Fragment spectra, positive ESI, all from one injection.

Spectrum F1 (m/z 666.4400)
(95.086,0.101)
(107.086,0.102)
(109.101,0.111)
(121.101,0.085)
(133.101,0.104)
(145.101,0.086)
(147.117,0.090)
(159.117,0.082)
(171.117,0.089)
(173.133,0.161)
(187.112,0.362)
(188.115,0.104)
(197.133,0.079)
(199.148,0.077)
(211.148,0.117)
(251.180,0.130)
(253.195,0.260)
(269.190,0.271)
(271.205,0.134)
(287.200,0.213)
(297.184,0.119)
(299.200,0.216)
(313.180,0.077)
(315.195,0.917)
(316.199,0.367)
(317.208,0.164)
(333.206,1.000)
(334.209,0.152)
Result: Ion formula probably C40H60NO7+. A better scan would help confirm this. Confidence 0.75. Retention time: 5.0 min.
Peak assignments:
- 95.086 C7H11+
- 107.086 C8H11+
- 109.101 C8H13+
- 171.117 C13H15+
- 173.133 C13H17+
- 187.112 C13H15O+
- 197.133 C15H17+
- 199.148 C15H19+
- 211.148 C16H19+
- 251.180 C19H23+
- 253.195 C19H25+
- 269.190 C19H25O+
- 271.205 C19H27O+
- 287.200 C19H27O2+
- 297.184 C20H25O2+
- 299.200 C20H27O2+
- 313.180 C20H25O3+
- 315.195 C20H27O3+
- 333.206 C20H29O4+

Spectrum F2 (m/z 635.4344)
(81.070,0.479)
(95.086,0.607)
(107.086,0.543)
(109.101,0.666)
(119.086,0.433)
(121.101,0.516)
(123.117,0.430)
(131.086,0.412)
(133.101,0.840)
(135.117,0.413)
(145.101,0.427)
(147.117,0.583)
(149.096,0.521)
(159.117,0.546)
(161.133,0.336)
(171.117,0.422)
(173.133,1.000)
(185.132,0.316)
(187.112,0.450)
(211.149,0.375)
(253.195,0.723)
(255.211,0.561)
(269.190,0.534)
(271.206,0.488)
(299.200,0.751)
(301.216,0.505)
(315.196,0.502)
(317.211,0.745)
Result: Ion formula probably C40H59O6+. Confidence 0.74. Retention time: 5.0 min.
Peak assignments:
- 81.070 C6H9+
- 95.086 C7H11+
- 107.086 C8H11+
- 109.101 C8H13+
- 119.086 C9H11+
- 123.117 C9H15+
- 135.117 C10H15+
- 149.096 C10H13O+
- 161.133 C12H17+
- 171.117 C13H15+
- 173.133 C13H17+
- 185.132 C14H17+
- 187.112 C13H15O+
- 211.149 C16H19+
- 253.195 C19H25+
- 255.211 C19H27+
- 269.190 C19H25O+
- 271.206 C19H27O+
- 299.200 C20H27O2+
- 301.216 C20H29O2+
- 315.196 C20H27O3+
- 317.211 C20H29O3+

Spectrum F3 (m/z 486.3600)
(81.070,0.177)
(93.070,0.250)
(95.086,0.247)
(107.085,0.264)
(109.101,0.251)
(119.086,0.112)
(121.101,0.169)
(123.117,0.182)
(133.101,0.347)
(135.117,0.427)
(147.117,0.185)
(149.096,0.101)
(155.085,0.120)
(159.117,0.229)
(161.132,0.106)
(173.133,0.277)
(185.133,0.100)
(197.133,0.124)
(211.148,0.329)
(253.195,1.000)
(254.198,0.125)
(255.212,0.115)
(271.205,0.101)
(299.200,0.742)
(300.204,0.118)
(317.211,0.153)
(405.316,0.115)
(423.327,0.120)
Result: Small ions: 173.133 C13H17+, 161.132 C12H17+, 155.085 C12H11+, 149.096 C10H13O+, 135.117 C10H15+, 123.117 C9H15+, 119.086 C9H11+, 109.101 C8H13+, 107.085 C8H11+, 95.086 C7H11+, 93.070 C7H9+, 81.070 C6H9+. Candidate ion formulas, none certain: C30H48NO4+ (score 0.35, explains 97%). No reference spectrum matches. Retention time: 5.1 min.

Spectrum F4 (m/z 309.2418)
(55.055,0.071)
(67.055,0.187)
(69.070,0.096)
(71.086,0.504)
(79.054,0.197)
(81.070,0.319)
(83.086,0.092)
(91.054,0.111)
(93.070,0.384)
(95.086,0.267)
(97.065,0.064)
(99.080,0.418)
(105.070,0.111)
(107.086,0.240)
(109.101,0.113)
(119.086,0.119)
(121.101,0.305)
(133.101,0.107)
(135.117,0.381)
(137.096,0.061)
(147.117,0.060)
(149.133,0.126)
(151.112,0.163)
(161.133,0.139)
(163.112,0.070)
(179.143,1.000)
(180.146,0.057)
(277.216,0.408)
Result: A weak lead: FA 18:3;O methyl ester, C19H32O3, [M+H]+. Confidence 0.65. Retention time: 5.1 min.
Peak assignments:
- 55.055 C4H7+
- 67.055 C5H7+
- 69.070 C5H9+
- 71.086 C5H11+
- 79.054 C6H7+
- 81.070 C6H9+
- 83.086 C6H11+
- 91.054 C7H7+
- 93.070 C7H9+
- 95.086 C7H11+
- 97.065 C6H9O+
- 99.080 C6H11O+
- 105.070 C8H9+
- 107.086 C8H11+
- 109.101 C8H13+
- 119.086 C9H11+
- 135.117 C10H15+
- 137.096 C9H13O+
- 149.133 C11H17+
- 151.112 C10H15O+
- 161.133 C12H17+
- 163.112 C11H15O+
- 179.143 C12H19O+
- 277.216 C18H29O2+ (loss of CH4O)

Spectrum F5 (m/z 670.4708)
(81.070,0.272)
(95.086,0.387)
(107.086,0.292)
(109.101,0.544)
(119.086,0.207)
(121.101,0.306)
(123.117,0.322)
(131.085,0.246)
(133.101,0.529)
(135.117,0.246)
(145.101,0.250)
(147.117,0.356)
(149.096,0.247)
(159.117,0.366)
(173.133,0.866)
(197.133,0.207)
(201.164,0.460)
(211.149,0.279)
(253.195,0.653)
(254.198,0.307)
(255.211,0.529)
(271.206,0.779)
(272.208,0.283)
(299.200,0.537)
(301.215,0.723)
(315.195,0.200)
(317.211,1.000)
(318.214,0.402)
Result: C40H64NO7+; most likely C40H60O7 as [M+NH4]+. No structure assigned. Confidence 0.84. Retention time: 5.1 min.
Peak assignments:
- 81.070 C6H9+
- 95.086 C7H11+
- 107.086 C8H11+
- 109.101 C8H13+
- 119.086 C9H11+
- 123.117 C9H15+
- 135.117 C10H15+
- 149.096 C10H13O+
- 173.133 C13H17+
- 197.133 C15H17+
- 201.164 C15H21+
- 211.149 C16H19+
- 253.195 C19H25+
- 255.211 C19H27+
- 271.206 C19H27O+
- 299.200 C20H27O2+
- 301.215 C20H29O2+
- 315.195 C20H27O3+
- 317.211 C20H29O3+

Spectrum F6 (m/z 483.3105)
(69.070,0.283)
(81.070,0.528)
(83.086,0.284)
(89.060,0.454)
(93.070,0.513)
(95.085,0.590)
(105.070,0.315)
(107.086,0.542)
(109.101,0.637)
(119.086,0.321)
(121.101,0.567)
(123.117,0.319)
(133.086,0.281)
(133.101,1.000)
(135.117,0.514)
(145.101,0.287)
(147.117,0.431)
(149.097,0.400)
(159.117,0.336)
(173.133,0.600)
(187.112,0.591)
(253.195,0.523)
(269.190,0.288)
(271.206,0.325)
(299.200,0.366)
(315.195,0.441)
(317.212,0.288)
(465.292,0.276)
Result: Ion formula probably C28H44NaO5+. This ion alone may not settle the call. Confidence 0.74. Retention time: 5.1 min.
Peak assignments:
- 69.070 C5H9+
- 81.070 C6H9+
- 83.086 C6H11+
- 93.070 C7H9+
- 95.085 C7H11+
- 105.070 C8H9+
- 107.086 C8H11+
- 109.101 C8H13+
- 119.086 C9H11+
- 123.117 C9H15+
- 135.117 C10H15+
- 149.097 C10H13O+
- 173.133 C13H17+
- 187.112 C13H15O+
- 253.195 C19H25+
- 269.190 C19H25O+
- 271.206 C19H27O+
- 299.200 C20H27O2+
- 315.195 C20H27O3+
- 317.212 C20H29O3+

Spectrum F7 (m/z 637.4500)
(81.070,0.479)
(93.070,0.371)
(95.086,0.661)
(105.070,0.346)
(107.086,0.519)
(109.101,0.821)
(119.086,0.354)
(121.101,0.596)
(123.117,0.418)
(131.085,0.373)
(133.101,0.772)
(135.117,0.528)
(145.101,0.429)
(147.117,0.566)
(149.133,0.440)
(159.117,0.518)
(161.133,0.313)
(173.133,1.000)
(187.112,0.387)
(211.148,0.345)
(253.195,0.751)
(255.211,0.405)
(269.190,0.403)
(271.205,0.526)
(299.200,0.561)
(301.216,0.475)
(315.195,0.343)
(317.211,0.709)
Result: Small ions: 173.133 C13H17+, 161.133 C12H17+, 149.133 C11H17+, 135.117 C10H15+, 123.117 C9H15+, 119.086 C9H11+, 109.101 C8H13+, 107.086 C8H11+, 105.070 C8H9+, 95.086 C7H11+, 93.070 C7H9+, 81.070 C6H9+. Candidate ion formulas, none certain: C33H65O11+ (score 0.17, explains 100%). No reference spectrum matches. Retention time: 5.2 min.

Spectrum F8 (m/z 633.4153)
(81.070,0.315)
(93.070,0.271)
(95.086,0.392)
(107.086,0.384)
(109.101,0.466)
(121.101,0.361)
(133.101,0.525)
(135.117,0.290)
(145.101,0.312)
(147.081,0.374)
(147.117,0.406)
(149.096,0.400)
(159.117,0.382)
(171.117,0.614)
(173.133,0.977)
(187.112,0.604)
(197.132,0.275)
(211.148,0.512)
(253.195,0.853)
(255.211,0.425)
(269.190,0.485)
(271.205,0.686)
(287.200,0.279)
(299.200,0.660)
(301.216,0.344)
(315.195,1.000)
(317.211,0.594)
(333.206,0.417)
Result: Ion formula probably C40H57O6+. Confidence 0.81. Retention time: 5.2 min.
Peak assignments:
- 81.070 C6H9+
- 93.070 C7H9+
- 95.086 C7H11+
- 107.086 C8H11+
- 109.101 C8H13+
- 135.117 C10H15+
- 147.081 C10H11O+
- 149.096 C10H13O+
- 171.117 C13H15+
- 173.133 C13H17+
- 187.112 C13H15O+
- 197.132 C15H17+
- 211.148 C16H19+
- 253.195 C19H25+
- 255.211 C19H27+
- 269.190 C19H25O+
- 271.205 C19H27O+
- 287.200 C19H27O2+
- 299.200 C20H27O2+
- 301.216 C20H29O2+
- 315.195 C20H27O3+
- 317.211 C20H29O3+
- 333.206 C20H29O4+

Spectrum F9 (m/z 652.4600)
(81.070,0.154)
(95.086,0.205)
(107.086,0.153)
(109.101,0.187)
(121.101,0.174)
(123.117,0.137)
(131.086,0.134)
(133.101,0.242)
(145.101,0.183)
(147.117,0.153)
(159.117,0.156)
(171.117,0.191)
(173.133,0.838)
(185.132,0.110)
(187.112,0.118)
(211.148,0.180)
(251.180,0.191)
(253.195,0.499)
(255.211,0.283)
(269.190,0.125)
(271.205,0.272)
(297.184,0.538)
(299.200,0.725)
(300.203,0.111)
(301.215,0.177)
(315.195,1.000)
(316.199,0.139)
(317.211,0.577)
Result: Small ions: 173.133 C13H17+, 171.117 C13H15+, 123.117 C9H15+, 109.101 C8H13+, 107.086 C8H11+, 95.086 C7H11+, 81.070 C6H9+. Candidate ion formulas, none certain: C40H62NO6+ (score 0.11, explains 100%). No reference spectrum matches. Retention time: 5.3 min.

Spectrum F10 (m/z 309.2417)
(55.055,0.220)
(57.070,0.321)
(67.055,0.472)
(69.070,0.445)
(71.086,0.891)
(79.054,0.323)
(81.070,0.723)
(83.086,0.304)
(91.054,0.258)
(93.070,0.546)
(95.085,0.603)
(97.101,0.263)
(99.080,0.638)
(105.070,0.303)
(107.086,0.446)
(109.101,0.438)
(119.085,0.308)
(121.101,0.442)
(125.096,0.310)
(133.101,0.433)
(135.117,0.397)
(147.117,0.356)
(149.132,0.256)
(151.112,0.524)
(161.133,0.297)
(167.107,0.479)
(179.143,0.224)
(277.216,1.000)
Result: A weak lead: FA 18:3;O methyl ester, C19H32O3, [M+H]+. Confidence 0.63. Retention time: 5.3 min.
Peak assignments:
- 55.055 C4H7+
- 57.070 C4H9+
- 67.055 C5H7+
- 69.070 C5H9+
- 71.086 C5H11+
- 79.054 C6H7+
- 81.070 C6H9+
- 83.086 C6H11+
- 91.054 C7H7+
- 93.070 C7H9+
- 95.085 C7H11+
- 97.101 C7H13+
- 99.080 C6H11O+
- 105.070 C8H9+
- 107.086 C8H11+
- 109.101 C8H13+
- 119.085 C9H11+
- 125.096 C8H13O+
- 135.117 C10H15+
- 149.132 C11H17+
- 151.112 C10H15O+
- 161.133 C12H17+
- 167.107 C10H15O2+
- 179.143 C12H19O+
- 277.216 C18H29O2+ (loss of CH4O)

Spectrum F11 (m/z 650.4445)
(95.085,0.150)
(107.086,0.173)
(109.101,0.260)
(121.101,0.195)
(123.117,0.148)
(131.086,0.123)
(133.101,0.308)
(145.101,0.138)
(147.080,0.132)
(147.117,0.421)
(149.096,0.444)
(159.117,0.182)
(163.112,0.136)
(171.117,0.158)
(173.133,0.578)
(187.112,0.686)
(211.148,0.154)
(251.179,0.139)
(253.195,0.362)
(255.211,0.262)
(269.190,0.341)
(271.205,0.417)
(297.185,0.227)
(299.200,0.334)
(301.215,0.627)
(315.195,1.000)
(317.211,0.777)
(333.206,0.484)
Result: Ion formula probably C40H60NO6+. Confidence 0.57. Retention time: 5.3 min.
Peak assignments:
- 95.085 C7H11+
- 107.086 C8H11+
- 109.101 C8H13+
- 123.117 C9H15+
- 147.080 C10H11O+
- 149.096 C10H13O+
- 163.112 C11H15O+
- 171.117 C13H15+
- 173.133 C13H17+
- 187.112 C13H15O+
- 211.148 C16H19+
- 251.179 C19H23+
- 253.195 C19H25+
- 255.211 C19H27+
- 269.190 C19H25O+
- 271.205 C19H27O+
- 297.185 C20H25O2+
- 299.200 C20H27O2+
- 301.215 C20H29O2+
- 315.195 C20H27O3+
- 317.211 C20H29O3+
- 333.206 C20H29O4+

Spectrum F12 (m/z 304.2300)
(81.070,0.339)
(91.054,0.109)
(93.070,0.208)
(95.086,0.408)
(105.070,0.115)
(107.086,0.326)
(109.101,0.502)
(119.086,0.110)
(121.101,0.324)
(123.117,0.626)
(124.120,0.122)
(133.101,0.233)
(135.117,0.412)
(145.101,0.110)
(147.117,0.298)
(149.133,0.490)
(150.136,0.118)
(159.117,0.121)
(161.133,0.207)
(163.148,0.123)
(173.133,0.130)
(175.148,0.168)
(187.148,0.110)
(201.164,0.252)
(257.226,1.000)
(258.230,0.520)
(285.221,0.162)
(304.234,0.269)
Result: Small ions: 95.086 C7H11+, 93.070 C7H9+, 91.054 C7H7+, 81.070 C6H9+. No formula scored well. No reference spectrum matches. Retention time: 5.3 min.

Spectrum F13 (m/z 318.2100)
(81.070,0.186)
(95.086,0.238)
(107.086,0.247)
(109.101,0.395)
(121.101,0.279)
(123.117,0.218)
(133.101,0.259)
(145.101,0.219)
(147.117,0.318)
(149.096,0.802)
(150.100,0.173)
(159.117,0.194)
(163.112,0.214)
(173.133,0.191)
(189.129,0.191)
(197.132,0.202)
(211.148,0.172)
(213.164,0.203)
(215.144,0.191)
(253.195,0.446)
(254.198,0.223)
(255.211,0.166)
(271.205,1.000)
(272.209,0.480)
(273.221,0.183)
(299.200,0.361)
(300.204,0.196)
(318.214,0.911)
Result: Small ions: 123.117 C9H15+, 109.101 C8H13+, 107.086 C8H11+, 95.086 C7H11+, 81.070 C6H9+. No formula scored well. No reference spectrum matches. Retention time: 5.4 min.

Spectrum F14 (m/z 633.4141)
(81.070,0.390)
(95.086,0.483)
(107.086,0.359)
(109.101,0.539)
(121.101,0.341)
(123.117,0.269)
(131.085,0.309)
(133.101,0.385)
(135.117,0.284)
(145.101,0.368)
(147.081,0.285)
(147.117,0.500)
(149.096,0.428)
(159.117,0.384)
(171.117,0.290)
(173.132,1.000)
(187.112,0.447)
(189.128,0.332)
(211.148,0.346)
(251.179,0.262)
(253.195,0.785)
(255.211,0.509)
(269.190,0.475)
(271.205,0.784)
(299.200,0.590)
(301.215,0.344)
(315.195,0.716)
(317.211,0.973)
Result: Ion formula probably C40H57O6+. Confidence 0.81. Retention time: 5.4 min.
Peak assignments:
- 81.070 C6H9+
- 95.086 C7H11+
- 107.086 C8H11+
- 109.101 C8H13+
- 123.117 C9H15+
- 135.117 C10H15+
- 147.081 C10H11O+
- 149.096 C10H13O+
- 171.117 C13H15+
- 173.132 C13H17+
- 187.112 C13H15O+
- 189.128 C13H17O+
- 211.148 C16H19+
- 251.179 C19H23+
- 253.195 C19H25+
- 255.211 C19H27+
- 269.190 C19H25O+
- 271.205 C19H27O+
- 299.200 C20H27O2+
- 301.215 C20H29O2+
- 315.195 C20H27O3+
- 317.211 C20H29O3+

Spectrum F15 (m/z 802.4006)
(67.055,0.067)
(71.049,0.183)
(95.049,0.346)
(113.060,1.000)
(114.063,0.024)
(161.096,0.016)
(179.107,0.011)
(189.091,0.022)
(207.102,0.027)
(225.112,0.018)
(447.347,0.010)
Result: Small ions: 95.049 C6H7O+, 71.049 C4H7O+, 67.055 C5H7+. No formula scored well. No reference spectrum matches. Retention time: 5.4 min.

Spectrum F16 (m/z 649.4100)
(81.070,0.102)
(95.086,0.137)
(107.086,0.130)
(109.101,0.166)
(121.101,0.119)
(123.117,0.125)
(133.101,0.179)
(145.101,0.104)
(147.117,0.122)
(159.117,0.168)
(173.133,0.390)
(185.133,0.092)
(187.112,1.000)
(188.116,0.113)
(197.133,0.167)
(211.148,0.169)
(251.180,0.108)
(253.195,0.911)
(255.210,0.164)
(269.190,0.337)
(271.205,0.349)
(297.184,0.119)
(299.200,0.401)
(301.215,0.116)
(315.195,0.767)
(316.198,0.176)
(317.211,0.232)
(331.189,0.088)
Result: Candidate ion formulas, none certain: C40H57O7+ (score 0.74, explains 96%). If right, neutral C40H56O7, [M+H]+. Assuming C40H57O7+: assigned ions: 317.211 C20H29O3+, 315.195 C20H27O3+, 301.215 C20H29O2+, 299.200 C20H27O2+, 297.184 C20H25O2+, 271.205 C19H27O+, 269.190 C19H25O+, 255.210 C19H27+, 253.195 C19H25+, 251.180 C19H23+, 211.148 C16H19+, 197.133 C15H17+, 187.112 C13H15O+, 185.133 C14H17+, 173.133 C13H17+, 123.117 C9H15+, 109.101 C8H13+, 107.086 C8H11+, 95.086 C7H11+, 81.070 C6H9+. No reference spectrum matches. Retention time: 5.4 min.

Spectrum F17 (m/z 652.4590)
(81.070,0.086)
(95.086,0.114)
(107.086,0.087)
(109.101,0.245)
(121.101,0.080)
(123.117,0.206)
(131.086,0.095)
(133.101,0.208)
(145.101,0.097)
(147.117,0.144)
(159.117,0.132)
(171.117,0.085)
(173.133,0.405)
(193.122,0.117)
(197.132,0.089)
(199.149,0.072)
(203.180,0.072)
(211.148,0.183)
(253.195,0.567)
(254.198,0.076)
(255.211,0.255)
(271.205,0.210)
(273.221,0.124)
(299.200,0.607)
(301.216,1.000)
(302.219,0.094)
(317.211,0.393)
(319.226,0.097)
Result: C40H62NO6+; most likely C40H58O6 as [M+NH4]+. No structure assigned. Confidence 0.77. Retention time: 5.5 min.
Peak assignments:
- 81.070 C6H9+
- 95.086 C7H11+
- 107.086 C8H11+
- 109.101 C8H13+
- 123.117 C9H15+
- 171.117 C13H15+
- 173.133 C13H17+
- 193.122 C12H17O2+
- 197.132 C15H17+
- 199.149 C15H19+
- 203.180 C15H23+
- 211.148 C16H19+
- 253.195 C19H25+
- 255.211 C19H27+
- 271.205 C19H27O+
- 273.221 C19H29O+
- 299.200 C20H27O2+
- 301.216 C20H29O2+
- 317.211 C20H29O3+
- 319.226 C20H31O3+

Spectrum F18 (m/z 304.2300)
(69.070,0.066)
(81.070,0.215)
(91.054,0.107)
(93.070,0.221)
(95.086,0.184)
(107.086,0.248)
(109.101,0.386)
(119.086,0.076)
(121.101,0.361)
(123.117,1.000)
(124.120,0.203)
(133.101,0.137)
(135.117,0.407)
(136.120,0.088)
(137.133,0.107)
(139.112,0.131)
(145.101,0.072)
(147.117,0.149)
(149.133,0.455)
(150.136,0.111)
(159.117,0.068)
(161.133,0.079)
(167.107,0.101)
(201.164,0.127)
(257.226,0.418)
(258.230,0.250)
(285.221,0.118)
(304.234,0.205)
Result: Small ions: 95.086 C7H11+, 93.070 C7H9+, 91.054 C7H7+, 81.070 C6H9+, 69.070 C5H9+. No formula scored well. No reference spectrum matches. Retention time: 5.5 min.

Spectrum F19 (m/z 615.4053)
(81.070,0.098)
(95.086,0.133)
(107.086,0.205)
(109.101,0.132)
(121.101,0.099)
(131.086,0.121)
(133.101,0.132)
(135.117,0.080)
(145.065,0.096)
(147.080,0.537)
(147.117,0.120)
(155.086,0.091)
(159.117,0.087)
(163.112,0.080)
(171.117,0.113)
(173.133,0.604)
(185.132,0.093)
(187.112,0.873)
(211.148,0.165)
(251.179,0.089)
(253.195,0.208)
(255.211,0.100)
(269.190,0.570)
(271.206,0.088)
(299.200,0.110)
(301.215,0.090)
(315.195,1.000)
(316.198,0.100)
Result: Ion formula probably C40H55O5+. A better scan would help confirm this. Confidence 0.71. Retention time: 5.5 min.
Peak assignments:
- 81.070 C6H9+
- 95.086 C7H11+
- 107.086 C8H11+
- 109.101 C8H13+
- 135.117 C10H15+
- 145.065 C10H9O+
- 147.080 C10H11O+
- 155.086 C12H11+
- 163.112 C11H15O+
- 171.117 C13H15+
- 173.133 C13H17+
- 185.132 C14H17+
- 187.112 C13H15O+
- 211.148 C16H19+
- 251.179 C19H23+
- 253.195 C19H25+
- 255.211 C19H27+
- 269.190 C19H25O+
- 271.206 C19H27O+
- 299.200 C20H27O2+
- 301.215 C20H29O2+
- 315.195 C20H27O3+

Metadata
Source given for the study: environmental samples
Acquired on: Q Exactive
Study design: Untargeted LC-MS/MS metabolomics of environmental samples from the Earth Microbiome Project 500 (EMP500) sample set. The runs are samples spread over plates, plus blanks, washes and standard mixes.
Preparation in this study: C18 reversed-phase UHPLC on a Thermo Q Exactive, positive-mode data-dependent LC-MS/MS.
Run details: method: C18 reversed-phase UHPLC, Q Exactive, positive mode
Data set: EMP 500 Metabolomics
Tags: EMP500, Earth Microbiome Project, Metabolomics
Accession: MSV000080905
